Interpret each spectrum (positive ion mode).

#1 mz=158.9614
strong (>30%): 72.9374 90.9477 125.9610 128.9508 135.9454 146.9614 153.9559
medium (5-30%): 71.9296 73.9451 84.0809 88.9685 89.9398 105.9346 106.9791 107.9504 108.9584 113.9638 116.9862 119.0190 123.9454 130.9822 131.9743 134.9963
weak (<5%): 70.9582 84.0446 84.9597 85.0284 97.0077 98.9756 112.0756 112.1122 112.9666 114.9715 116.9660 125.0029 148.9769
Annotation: Reads as inorganic or metal-containing ion. Confidence 0.80. Observed at 99 s.

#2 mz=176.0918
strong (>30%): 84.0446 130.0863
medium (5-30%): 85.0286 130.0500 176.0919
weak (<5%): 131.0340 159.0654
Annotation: Likely Poly(gamma-ethyl L-glutamate), CCOC(=O)CCC(N)C(=O)O (C7H13NO4, [M+H]+). Confidence 0.77. Observed at 108 s.
Assigned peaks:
- 176.0919: C7H14NO4+ (precursor)
- 131.0340: C5H7O4+
- 130.0863: C6H12NO2+
- 130.0500: C5H8NO3+
- 85.0286: C4H5O2+
- 84.0446: C4H6NO+
Structure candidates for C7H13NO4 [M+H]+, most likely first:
- Poly(gamma-ethyl L-glutamate), CCOC(=O)CCC(N)C(=O)O, p=77%
- other, p=23%

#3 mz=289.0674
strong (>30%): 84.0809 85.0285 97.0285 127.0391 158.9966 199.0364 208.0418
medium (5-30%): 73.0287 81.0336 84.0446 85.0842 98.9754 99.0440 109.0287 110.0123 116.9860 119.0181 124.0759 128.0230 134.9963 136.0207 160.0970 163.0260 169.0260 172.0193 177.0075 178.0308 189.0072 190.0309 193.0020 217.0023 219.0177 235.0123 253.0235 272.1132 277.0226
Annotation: Low-mass fragments fit 127.0391 C6H7O3+, 109.0287 C6H5O2+, 99.0440 C5H7O2+, 97.0285 C5H5O2+, 85.0285 C4H5O2+, 84.0809 C5H10N+, 84.0446 C4H6NO+, 81.0336 C5H5O+, 73.0287 C3H5O2+. Often a marker: 84.0809 (lysine or pipecolate immonium), 84.0446 (glutamate or glutamine fragment); isomers are possible. Formula candidates: C11H17N2O3S2+ (score 0.15, explains 67%). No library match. Observed at 95 s.

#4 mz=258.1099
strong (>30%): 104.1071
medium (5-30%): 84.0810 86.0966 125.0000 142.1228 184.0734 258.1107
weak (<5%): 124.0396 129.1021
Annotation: Formula candidates: C8H21NO6P+ (score 0.51, explains 80%); C10H21KNO4+ (score 0.37, explains 90%); C13H17NNaO3+ (score 0.10, explains 90%). If C8H21NO6P+: fragment formulas: 184.0734 C5H15NO4P+, 125.0000 C2H6O4P+, 104.1071 C5H14NO+, 86.0966 C5H12N+, 84.0810 C5H10N+. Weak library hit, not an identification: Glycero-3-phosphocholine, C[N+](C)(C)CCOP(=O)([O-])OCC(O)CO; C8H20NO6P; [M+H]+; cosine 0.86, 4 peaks. Observed at 89 s.

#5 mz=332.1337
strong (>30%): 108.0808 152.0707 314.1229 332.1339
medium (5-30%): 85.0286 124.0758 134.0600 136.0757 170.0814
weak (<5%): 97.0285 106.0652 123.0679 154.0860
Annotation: [M+H]+ of C14H21NO8; a weak lead is Pyridoxine + O-Hex, Cc1ncc(COC2OC(CO)C(O)C(O)C2O)c(CO)c1O or something close to it. Confidence 0.68. Observed at 105 s.
Assigned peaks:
- 332.1339: C14H22NO8+ (precursor)
- 314.1229: C14H20NO7+
- 170.0814: C8H12NO3+
- 152.0707: C8H10NO2+
- 136.0757: C8H10NO+
- 134.0600: C8H8NO+
- 124.0758: C7H10NO+
- 108.0808: C7H10N+
- 85.0286: C4H5O2+
Structure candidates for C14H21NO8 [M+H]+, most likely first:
- Pyridoxine + O-Hex, Cc1ncc(COC2OC(CO)C(O)C(O)C2O)c(CO)c1O, p=24%
- Cc1ncc(COCC2OC(O)C(O)C(O)C2O)c(CO)c1O, p=6%
- Cc1ncc(COC2(CO)OC(CO)C(O)C2O)c(CO)c1O, p=4%
- other, p=66%

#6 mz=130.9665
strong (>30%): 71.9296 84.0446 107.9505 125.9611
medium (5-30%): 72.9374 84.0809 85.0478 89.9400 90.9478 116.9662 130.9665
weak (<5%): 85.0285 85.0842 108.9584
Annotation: Reads as inorganic or metal-containing ion. Confidence 0.80. Observed at 95 s.

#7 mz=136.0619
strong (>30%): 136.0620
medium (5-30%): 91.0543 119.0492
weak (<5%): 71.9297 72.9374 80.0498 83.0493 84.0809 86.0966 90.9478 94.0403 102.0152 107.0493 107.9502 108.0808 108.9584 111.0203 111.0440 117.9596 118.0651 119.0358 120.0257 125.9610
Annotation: Ion formula C5H6N5+; adduct and structure open. Observed at 104 s.

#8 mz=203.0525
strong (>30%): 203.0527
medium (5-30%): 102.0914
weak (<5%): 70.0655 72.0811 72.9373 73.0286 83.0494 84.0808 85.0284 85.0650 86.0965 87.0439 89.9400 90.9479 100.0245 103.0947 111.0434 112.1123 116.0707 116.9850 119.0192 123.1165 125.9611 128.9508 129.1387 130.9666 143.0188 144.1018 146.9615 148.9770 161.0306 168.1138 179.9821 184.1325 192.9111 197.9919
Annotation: Low-mass fragments fit 87.0439 C4H7O2+, 73.0286 C3H5O2+. No confident formula. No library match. Observed at 99 s.

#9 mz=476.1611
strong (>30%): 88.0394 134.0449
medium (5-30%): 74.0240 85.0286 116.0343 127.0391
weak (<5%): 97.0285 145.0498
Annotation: Low-mass fragments fit 127.0391 C6H7O3+, 116.0343 C4H6NO3+, 88.0394 C3H6NO2+, 85.0286 C4H5O2+, 74.0240 C2H4NO2+. No confident formula. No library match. Observed at 86 s.

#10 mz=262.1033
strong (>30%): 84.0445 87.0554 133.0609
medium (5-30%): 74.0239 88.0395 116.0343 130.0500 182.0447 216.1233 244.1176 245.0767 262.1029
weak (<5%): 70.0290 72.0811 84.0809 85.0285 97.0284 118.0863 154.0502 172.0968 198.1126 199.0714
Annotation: [M+H]+ of C9H15N3O6; best candidate, uncertain: gamma-Glutamylasparagine, NC(=O)CC(NC(=O)CCC(N)C(=O)O)C(=O)O. Class: Carboxylic acids and derivatives. Confidence 0.65. Observed at 93 s.
Assigned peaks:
- 262.1029: C9H16N3O6+ (precursor)
- 245.0767: C9H13N2O6+
- 199.0714: C8H11N2O4+
- 182.0447: C8H8NO4+
- 172.0968: C8H14NO3+
- 133.0609: C4H9N2O3+
- 130.0500: C5H8NO3+
- 116.0343: C4H6NO3+
- 88.0395: C3H6NO2+
- 87.0554: C3H7N2O+
- 84.0809: C5H10N+
- 84.0445: C4H6NO+
- 74.0239: C2H4NO2+
- 72.0811: C4H10N+
Structure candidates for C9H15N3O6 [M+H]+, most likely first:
- gamma-Glutamylasparagine, NC(=O)CC(NC(=O)CCC(N)C(=O)O)C(=O)O, p=65%
- glu-asn, NC(=O)CC(NC(=O)C(N)CCC(=O)O)C(=O)O, p=3%
- other, p=32%

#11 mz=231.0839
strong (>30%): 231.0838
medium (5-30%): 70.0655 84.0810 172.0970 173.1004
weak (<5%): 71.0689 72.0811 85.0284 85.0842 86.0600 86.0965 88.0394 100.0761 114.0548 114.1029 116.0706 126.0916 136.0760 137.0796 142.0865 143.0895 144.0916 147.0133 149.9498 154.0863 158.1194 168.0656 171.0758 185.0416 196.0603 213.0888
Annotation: Losses from the precursor: C2H6O to 185.0416. Low-mass fragments fit 171.0758 C7H11N2O3+, 154.0863 C8H12NO2+, 136.0760 C8H10NO+, 126.0916 C7H12NO+, 114.0548 C5H8NO2+, 100.0761 C5H10NO+, 88.0394 C3H6NO2+, 86.0600 C4H8NO+, 84.0810 C5H10N+, 72.0811 C4H10N+, 70.0655 C4H8N+. Often a marker: 84.0810 (lysine or pipecolate immonium), 70.0655 (proline immonium); isomers are possible. No confident formula. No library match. Observed at 98 s.

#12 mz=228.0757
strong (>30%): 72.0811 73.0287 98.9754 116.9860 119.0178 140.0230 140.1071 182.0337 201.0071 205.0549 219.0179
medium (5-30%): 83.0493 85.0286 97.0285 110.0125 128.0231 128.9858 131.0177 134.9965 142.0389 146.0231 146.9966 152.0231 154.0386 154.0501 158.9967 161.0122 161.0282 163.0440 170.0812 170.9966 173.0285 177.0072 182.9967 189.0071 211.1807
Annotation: Probably not a sample metabolite as such: calcium adduct ion, CaC6H17N2O3Na+. Confidence 0.52. Observed at 112 s.

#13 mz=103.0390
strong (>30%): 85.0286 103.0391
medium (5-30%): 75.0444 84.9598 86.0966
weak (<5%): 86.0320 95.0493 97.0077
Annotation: Losses from the precursor: H2O to 85.0286, CO to 75.0444. Low-mass fragments fit 85.0286 C4H5O2+, 75.0444 C3H7O2+. No confident formula. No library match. Observed at 104 s.

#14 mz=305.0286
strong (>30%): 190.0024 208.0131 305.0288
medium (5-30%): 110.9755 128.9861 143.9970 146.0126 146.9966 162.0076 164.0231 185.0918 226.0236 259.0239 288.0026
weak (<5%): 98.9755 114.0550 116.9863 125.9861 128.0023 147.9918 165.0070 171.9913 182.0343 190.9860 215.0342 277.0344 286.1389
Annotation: Reads as metal adduct ion. Confidence 0.67. Observed at 87 s.

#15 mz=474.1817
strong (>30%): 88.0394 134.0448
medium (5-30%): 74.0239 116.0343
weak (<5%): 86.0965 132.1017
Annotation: Low-mass fragments fit 116.0343 C4H6NO3+, 88.0394 C3H6NO2+, 74.0239 C2H4NO2+. No confident formula. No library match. Observed at 87 s.

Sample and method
Species: Solanum lycopersicum
Acquired on: Q Exactive
Study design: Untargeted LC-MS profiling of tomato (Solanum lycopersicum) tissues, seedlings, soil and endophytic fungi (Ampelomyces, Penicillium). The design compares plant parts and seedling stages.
This injection: extract: methanol-water (1:1); method: Scherzo column, positive ESI, Q Exactive; material: Roots
Data set: Tomato Endophyte Positive Mode
